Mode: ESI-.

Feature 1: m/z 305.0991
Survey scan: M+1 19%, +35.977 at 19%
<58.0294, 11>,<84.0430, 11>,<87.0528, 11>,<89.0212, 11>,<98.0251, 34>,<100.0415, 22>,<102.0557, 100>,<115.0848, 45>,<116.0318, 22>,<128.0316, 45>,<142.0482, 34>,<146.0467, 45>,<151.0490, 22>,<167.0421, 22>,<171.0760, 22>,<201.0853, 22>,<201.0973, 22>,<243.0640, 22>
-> Tentative composition C11H17N2O8-. This ion alone may not settle the call. RT = 403 s

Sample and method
Species: Homo sapiens
Mass spectrometer: ABI Sciex 6600 TripleTOF
Sample metadata: genotype: wild type; strain: PLC/PRF/5 (PLC) hepatocellular carcinoma cell line; material: Cultured cells; chromatography: HILIC; ACQUITY UPLC BEH Amide (100 x 2.1mm,1.7um)
Dataset: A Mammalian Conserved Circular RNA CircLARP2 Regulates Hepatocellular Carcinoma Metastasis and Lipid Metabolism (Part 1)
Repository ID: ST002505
